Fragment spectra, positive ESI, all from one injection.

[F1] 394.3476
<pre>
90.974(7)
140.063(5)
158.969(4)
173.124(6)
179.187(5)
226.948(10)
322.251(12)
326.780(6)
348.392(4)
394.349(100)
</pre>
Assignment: Composition C28H44N+; not identified further. This scan alone may not settle the call. Retention time: 566 s.

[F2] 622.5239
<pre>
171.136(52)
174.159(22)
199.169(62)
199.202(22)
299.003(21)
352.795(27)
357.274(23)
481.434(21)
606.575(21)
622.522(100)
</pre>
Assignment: Fragments with one fitting formula: 174.159 C8H20N3O+. No formula scored well. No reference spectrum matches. Retention time: 568 s.

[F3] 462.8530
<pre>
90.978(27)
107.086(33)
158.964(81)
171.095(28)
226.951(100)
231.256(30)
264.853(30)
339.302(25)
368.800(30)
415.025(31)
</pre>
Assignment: Fragments with one fitting formula: 107.086 C8H11+. No formula scored well. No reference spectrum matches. Retention time: 569 s.

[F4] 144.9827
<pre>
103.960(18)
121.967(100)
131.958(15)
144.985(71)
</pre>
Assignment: Probably not a sample metabolite as such: iron adduct ion, FeC3H7NO2+. Retention time: 579 s.

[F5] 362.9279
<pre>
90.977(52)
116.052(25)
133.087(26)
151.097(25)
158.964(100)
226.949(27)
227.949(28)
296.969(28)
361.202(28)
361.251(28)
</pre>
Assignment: Likely inorganic or metal-containing ion. This scan alone may not settle the call. Retention time: 579 s.

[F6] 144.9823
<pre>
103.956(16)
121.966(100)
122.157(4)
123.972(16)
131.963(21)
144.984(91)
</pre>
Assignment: Likely inorganic or metal-containing ion. Retention time: 580 s.

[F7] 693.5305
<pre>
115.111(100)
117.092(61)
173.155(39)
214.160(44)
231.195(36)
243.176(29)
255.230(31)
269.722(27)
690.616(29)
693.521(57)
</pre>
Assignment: Fragments with one fitting formula: 173.155 C10H21O2+. No formula scored well. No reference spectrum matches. Retention time: 584 s.

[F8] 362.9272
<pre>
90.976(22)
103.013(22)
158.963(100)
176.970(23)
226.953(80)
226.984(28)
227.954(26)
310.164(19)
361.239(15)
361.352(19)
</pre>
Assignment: Likely inorganic or metal-containing ion. Retention time: 590 s.

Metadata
Sample origin: Homo sapiens
Acquired on: maXis
Study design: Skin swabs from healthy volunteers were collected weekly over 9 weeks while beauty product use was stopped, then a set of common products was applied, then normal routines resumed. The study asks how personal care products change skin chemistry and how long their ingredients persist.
Sample: clinical group: healthy; material: skin swab, Arm; treatment: personal products resumed; method: C18 positive ESI, maXis Q-TOF; time: week 9
Title: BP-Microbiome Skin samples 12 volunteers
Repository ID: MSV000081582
